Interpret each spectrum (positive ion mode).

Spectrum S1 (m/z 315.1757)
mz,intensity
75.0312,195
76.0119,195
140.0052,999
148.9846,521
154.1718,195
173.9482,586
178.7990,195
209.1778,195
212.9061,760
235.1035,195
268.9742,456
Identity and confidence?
Best ion formula, uncertain: C14H28NaO6+. Much of the strong signal is not assigned to this ion. Observed at 1463 s. CE 20.

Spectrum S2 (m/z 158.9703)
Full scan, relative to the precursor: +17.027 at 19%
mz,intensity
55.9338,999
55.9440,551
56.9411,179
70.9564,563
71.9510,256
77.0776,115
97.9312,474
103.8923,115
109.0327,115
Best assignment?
Likely inorganic or metal-containing ion. This scan alone may not settle the call. (p = 0.75). Observed at 1463 s. CE 20.

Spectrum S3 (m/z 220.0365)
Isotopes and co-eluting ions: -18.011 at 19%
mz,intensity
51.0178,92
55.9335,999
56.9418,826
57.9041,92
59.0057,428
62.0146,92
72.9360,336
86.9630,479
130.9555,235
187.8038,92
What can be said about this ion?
Likely inorganic or metal-containing ion. (p = 0.65). Observed at 1464 s. CE 20.

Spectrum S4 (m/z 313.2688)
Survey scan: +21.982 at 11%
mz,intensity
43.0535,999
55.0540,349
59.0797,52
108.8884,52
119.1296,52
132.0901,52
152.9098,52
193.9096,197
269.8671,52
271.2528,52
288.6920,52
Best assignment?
Low-mass fragments fit 119.1296 C4H15N4+, 55.0540 C4H7+, 43.0535 C3H7+. Observed at 1464 s. CE 20.

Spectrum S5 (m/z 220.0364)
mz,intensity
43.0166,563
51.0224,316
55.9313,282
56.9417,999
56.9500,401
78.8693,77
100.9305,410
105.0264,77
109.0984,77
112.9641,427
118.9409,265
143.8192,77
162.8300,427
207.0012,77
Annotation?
Likely inorganic or metal-containing ion. (p = 0.65). Observed at 1464 s. CE 20.

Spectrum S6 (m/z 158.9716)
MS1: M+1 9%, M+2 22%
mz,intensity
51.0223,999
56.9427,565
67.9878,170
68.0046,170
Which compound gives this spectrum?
Likely inorganic or metal-containing ion. This scan alone may not settle the call. (p = 0.78). Observed at 1464 s. CE 20.

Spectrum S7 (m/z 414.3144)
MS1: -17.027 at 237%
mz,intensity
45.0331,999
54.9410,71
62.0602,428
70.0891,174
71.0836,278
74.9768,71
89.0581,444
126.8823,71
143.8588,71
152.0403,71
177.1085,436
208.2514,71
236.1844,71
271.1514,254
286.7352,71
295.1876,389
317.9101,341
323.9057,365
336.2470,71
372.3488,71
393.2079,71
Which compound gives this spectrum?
Low-mass fragments fit 89.0581 C4H9O2+, 71.0836 C5H11+, 62.0602 C2H8NO+, 45.0331 C2H5O+. Observed at 1464 s. CE 20.

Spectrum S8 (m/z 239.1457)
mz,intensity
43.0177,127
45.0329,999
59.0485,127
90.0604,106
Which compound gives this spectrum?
Likely formula C10H22O6 ([M+H]+, ion C10H23O6+). This scan alone may not settle the call. (p = 0.92) The spectrum may be mixed. Observed at 1464 s. CE 20.
Chance of each structure for C10H22O6 [M+H]+: pentaethylene glycol, OCCOCCOCCOCCOCCO: 27%; something else: 73%
Fragment ions: m/z 59.0485 C3H7O+; m/z 45.0329 C2H5O+; m/z 43.0177 C2H3O+

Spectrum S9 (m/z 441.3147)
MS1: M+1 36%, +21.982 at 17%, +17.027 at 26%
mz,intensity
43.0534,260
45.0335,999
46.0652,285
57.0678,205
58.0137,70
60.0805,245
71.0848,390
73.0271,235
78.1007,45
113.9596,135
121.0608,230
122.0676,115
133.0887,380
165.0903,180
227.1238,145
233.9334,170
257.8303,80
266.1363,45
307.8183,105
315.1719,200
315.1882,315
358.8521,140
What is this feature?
Low-mass fragments fit 73.0271 C3H5O2+, 71.0848 C5H11+, 60.0805 C3H10N+, 57.0678 C4H9+, 46.0652 C2H8N+, 45.0335 C2H5O+, 43.0534 C3H7+. Observed at 1465 s. CE 20.

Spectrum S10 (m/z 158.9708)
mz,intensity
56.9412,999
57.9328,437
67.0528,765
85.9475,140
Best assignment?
Likely inorganic or metal-containing ion. (p = 0.65). Observed at 1465 s. CE 20.

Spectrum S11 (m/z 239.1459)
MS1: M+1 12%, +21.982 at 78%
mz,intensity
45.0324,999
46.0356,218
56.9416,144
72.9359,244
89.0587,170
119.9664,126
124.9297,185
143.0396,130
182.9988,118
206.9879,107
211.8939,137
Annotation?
The ion is C10H23O6+. This scan alone may not settle the call. Much of the strong signal is not assigned to this ion. Observed at 1465 s. CE 20.

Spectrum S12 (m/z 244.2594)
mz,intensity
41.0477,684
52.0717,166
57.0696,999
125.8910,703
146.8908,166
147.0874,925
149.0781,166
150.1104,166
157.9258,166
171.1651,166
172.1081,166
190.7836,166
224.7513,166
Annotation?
Best ion formula, uncertain: C15H34NO+. This scan alone may not settle the call. Much of the strong signal is not assigned to this ion. Observed at 1465 s. CE 20.

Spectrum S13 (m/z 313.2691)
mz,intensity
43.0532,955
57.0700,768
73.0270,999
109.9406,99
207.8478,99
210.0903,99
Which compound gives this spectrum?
Tentative formulas, best first: C19H37O3+ (75% of fragment height). Low-mass fragments fit 73.0270 C3H5O2+, 57.0700 C4H9+, 43.0532 C3H7+. Observed at 1465 s. CE 20.

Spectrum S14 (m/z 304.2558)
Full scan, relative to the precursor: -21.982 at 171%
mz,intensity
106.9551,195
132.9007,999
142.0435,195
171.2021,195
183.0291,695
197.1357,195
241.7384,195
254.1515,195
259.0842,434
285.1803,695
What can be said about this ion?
Best ion formula, uncertain: C18H35NNaO+. This ion alone may not settle the call. Much of the strong signal is not assigned to this ion. Observed at 1465 s. CE 20.

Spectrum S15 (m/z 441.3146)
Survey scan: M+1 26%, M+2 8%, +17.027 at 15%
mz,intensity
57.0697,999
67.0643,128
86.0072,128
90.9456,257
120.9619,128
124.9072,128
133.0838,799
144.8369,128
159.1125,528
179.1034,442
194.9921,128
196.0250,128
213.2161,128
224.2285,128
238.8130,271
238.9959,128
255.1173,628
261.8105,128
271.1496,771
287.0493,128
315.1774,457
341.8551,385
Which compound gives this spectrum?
Tentative formulas, best first: C23H46NaO6+ (62% of fragment height). Low-mass fragments fit 57.0697 C4H9+. Observed at 1465 s. CE 20.

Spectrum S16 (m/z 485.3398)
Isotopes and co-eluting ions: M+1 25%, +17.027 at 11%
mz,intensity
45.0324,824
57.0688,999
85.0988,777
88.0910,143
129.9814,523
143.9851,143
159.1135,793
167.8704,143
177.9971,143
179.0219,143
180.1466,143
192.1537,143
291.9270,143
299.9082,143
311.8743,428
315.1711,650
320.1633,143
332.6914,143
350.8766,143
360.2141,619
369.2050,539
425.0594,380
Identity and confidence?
Low-mass fragments fit 57.0688 C4H9+, 45.0324 C2H5O+. Observed at 1465 s. CE 20.

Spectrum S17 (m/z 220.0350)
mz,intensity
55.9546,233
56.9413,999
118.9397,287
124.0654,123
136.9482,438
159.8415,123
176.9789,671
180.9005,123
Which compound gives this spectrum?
Likely inorganic or metal-containing ion. (p = 0.65). Observed at 1465 s. CE 20.

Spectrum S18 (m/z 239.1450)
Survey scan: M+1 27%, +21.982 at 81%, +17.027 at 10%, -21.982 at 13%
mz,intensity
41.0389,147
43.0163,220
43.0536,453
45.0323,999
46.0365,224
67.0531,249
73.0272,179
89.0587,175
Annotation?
Likely formula C10H22O6 ([M+H]+, ion C10H23O6+). This scan alone may not settle the call. (p = 0.89). Observed at 1465 s. CE 20.
Chance of each structure for C10H22O6 [M+H]+: pentaethylene glycol, OCCOCCOCCOCCOCCO: 42%; something else: 58%
Fragment ions: m/z 89.0587 C4H9O2+; m/z 73.0272 C3H5O2+; m/z 67.0531 C5H7+; m/z 45.0323 C2H5O+; m/z 43.0536 C3H7+; m/z 43.0163 C2H3O+; m/z 41.0389 C3H5+

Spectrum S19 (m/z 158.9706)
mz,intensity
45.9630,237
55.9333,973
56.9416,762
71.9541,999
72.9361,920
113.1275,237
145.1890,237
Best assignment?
Likely inorganic or metal-containing ion. This scan alone may not settle the call. (p = 0.74). Observed at 1465 s. CE 20.

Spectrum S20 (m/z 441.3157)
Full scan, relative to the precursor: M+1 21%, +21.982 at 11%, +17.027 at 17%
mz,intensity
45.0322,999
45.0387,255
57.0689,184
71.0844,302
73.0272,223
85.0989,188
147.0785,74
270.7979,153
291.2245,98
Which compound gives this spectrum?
Tentative formulas, best first: C25H45O6+ (58% of fragment height). Low-mass fragments fit 85.0989 C6H13+, 73.0272 C3H5O2+, 71.0844 C5H11+, 57.0689 C4H9+, 45.0322 C2H5O+. Observed at 1466 s. CE 20.

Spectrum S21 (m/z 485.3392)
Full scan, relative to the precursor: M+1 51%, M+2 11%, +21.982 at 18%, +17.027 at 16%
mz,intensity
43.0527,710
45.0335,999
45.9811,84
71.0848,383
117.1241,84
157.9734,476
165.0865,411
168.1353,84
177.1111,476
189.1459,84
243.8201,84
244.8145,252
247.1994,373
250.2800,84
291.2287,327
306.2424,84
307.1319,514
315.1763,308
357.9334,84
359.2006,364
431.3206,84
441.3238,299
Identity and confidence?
Low-mass fragments fit 71.0848 C5H11+, 45.0335 C2H5O+, 43.0527 C3H7+. Observed at 1466 s. CE 20.

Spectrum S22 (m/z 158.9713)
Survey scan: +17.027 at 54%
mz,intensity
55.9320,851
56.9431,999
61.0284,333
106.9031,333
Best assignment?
Likely inorganic or metal-containing ion. (p = 0.65). Observed at 1466 s. CE 20.

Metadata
Organism: Homo sapiens
MS platform: Bruker TIMS tof MS
Material: urine
Extract: FASP filtrate
This injection: chromatography: Reversed phase; Bruker Intensity Solo 1.8 C18-2 (2.1 × 100 mm 1.8 μm 90 Å); sample source: Urine
Study: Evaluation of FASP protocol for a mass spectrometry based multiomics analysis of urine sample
